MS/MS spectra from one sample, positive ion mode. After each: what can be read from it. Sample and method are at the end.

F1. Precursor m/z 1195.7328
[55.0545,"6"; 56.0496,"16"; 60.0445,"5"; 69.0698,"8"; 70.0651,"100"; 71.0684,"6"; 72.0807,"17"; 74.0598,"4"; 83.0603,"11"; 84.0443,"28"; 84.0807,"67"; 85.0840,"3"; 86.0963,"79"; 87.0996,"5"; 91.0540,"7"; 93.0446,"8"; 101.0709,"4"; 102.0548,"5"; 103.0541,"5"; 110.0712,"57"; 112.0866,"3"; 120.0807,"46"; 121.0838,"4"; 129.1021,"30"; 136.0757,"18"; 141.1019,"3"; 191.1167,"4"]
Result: By mass alone: 136.0757 C8H10NO+, 129.1021 C6H13N2O+, 120.0807 C8H10N+, 110.0712 C5H8N3+, 102.0548 C4H8NO2+, 93.0446 C5H5N2+, 91.0540 C7H7+, 86.0963 C5H12N+, 84.0807 C5H10N+, 84.0443 C4H6NO+, 83.0603 C4H7N2+, 72.0807 C4H10N+, 70.0651 C4H8N+, 69.0698 C5H9+, 60.0445 C2H6NO+, 56.0496 C3H6N+, 55.0545 C4H7+. Elutes at 4.7 min.

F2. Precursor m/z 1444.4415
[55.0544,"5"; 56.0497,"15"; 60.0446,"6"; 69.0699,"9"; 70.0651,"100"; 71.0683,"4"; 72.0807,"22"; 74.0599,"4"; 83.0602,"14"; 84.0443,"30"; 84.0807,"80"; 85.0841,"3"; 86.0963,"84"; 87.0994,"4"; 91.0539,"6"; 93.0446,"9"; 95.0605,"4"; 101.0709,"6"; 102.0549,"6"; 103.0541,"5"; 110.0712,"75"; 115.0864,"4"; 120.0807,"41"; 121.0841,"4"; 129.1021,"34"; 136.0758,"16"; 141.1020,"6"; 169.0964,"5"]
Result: By mass alone: 141.1020 C7H13N2O+, 136.0758 C8H10NO+, 129.1021 C6H13N2O+, 120.0807 C8H10N+, 110.0712 C5H8N3+, 103.0541 C8H7+, 102.0549 C4H8NO2+, 101.0709 C4H9N2O+, 93.0446 C5H5N2+, 91.0539 C7H7+, 86.0963 C5H12N+, 84.0807 C5H10N+, 84.0443 C4H6NO+, 83.0602 C4H7N2+, 72.0807 C4H10N+, 70.0651 C4H8N+, 69.0699 C5H9+, 60.0446 C2H6NO+, 56.0497 C3H6N+. Elutes at 4.7 min.

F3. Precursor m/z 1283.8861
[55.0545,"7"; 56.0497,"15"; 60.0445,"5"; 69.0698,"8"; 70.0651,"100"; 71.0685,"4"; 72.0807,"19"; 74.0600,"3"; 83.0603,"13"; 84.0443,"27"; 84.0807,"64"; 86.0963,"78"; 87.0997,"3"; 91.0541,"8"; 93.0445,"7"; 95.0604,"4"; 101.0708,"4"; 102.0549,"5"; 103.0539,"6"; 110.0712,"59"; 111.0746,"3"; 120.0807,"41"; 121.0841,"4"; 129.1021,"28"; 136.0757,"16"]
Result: By mass alone: 136.0757 C8H10NO+, 129.1021 C6H13N2O+, 120.0807 C8H10N+, 110.0712 C5H8N3+, 103.0539 C8H7+, 102.0549 C4H8NO2+, 93.0445 C5H5N2+, 91.0541 C7H7+, 86.0963 C5H12N+, 84.0807 C5H10N+, 84.0443 C4H6NO+, 83.0603 C4H7N2+, 72.0807 C4H10N+, 70.0651 C4H8N+, 69.0698 C5H9+, 56.0497 C3H6N+, 55.0545 C4H7+. Elutes at 4.7 min.

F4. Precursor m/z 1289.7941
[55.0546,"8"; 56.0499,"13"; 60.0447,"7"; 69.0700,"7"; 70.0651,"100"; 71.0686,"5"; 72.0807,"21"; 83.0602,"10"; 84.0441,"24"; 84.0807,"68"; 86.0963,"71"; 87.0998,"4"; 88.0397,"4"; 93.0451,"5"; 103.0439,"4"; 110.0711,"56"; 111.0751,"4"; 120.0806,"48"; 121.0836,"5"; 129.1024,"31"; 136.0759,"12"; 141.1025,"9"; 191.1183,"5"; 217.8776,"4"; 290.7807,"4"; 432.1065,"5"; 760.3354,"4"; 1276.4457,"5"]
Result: By mass alone: 141.1025 C7H13N2O+, 136.0759 C8H10NO+, 129.1024 C6H13N2O+, 120.0806 C8H10N+, 110.0711 C5H8N3+, 93.0451 C5H5N2+, 86.0963 C5H12N+, 84.0807 C5H10N+, 84.0441 C4H6NO+, 83.0602 C4H7N2+, 72.0807 C4H10N+, 70.0651 C4H8N+, 69.0700 C5H9+, 60.0447 C2H6NO+, 56.0499 C3H6N+, 55.0546 C4H7+. Elutes at 4.7 min.

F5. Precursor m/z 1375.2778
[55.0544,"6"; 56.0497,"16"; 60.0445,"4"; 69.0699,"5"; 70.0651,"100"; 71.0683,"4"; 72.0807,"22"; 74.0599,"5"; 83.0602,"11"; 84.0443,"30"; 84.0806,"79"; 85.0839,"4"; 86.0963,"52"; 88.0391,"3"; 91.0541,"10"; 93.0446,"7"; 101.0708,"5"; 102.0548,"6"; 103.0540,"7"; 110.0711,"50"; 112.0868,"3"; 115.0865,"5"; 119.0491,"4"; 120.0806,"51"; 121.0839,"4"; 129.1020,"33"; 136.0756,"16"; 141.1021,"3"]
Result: By mass alone: 136.0756 C8H10NO+, 129.1020 C6H13N2O+, 120.0806 C8H10N+, 115.0865 C5H11N2O+, 110.0711 C5H8N3+, 103.0540 C8H7+, 102.0548 C4H8NO2+, 101.0708 C4H9N2O+, 93.0446 C5H5N2+, 91.0541 C7H7+, 86.0963 C5H12N+, 84.0806 C5H10N+, 84.0443 C4H6NO+, 83.0602 C4H7N2+, 74.0599 C3H8NO+, 72.0807 C4H10N+, 70.0651 C4H8N+, 56.0497 C3H6N+, 55.0544 C4H7+. Elutes at 4.7 min.

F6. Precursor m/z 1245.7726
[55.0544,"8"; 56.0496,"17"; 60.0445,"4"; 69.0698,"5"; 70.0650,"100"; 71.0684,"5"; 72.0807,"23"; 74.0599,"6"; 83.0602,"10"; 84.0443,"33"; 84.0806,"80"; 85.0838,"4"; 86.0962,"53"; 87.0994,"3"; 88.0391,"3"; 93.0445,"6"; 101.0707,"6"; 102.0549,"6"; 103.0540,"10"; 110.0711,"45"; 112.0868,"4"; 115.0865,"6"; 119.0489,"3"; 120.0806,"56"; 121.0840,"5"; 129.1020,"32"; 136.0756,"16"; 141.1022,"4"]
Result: By mass alone: 136.0756 C8H10NO+, 129.1020 C6H13N2O+, 120.0806 C8H10N+, 115.0865 C5H11N2O+, 110.0711 C5H8N3+, 103.0540 C8H7+, 102.0549 C4H8NO2+, 101.0707 C4H9N2O+, 93.0445 C5H5N2+, 86.0962 C5H12N+, 84.0806 C5H10N+, 84.0443 C4H6NO+, 83.0602 C4H7N2+, 74.0599 C3H8NO+, 72.0807 C4H10N+, 70.0650 C4H8N+, 69.0698 C5H9+, 56.0496 C3H6N+, 55.0544 C4H7+. Elutes at 4.7 min.

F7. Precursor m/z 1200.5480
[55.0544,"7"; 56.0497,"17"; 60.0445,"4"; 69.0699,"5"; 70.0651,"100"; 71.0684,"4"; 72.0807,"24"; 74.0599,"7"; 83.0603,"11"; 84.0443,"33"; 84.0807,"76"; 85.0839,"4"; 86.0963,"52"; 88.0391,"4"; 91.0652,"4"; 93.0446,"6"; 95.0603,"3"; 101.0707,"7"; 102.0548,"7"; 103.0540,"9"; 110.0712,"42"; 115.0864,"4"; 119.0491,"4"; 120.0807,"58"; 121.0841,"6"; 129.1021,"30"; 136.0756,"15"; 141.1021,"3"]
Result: By mass alone: 136.0756 C8H10NO+, 129.1021 C6H13N2O+, 120.0807 C8H10N+, 110.0712 C5H8N3+, 103.0540 C8H7+, 102.0548 C4H8NO2+, 101.0707 C4H9N2O+, 93.0446 C5H5N2+, 86.0963 C5H12N+, 84.0807 C5H10N+, 84.0443 C4H6NO+, 83.0603 C4H7N2+, 74.0599 C3H8NO+, 72.0807 C4H10N+, 70.0651 C4H8N+, 69.0699 C5H9+, 56.0497 C3H6N+, 55.0544 C4H7+. Elutes at 4.7 min.

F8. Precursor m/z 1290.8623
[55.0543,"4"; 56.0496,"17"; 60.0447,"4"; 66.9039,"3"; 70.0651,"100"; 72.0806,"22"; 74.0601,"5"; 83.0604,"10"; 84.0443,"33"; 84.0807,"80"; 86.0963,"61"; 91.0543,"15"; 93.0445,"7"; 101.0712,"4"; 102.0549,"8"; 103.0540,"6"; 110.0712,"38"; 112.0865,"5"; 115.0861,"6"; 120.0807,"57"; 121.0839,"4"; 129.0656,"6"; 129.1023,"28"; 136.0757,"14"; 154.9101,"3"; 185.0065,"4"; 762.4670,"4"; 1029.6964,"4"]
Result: By mass alone: 136.0757 C8H10NO+, 129.1023 C6H13N2O+, 129.0656 C5H9N2O2+, 120.0807 C8H10N+, 115.0861 C5H11N2O+, 110.0712 C5H8N3+, 103.0540 C8H7+, 102.0549 C4H8NO2+, 93.0445 C5H5N2+, 91.0543 C7H7+, 86.0963 C5H12N+, 84.0807 C5H10N+, 84.0443 C4H6NO+, 83.0604 C4H7N2+, 72.0806 C4H10N+, 70.0651 C4H8N+, 56.0496 C3H6N+. Elutes at 4.7 min.

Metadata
Species: Mus musculus
Mass spectrometer: Q Exactive
Sample: material: blood serum; extract: 70% methanol
Dataset: BAAT knockout mouse metabolome
Keywords: Mouse, bile acid, BAAT
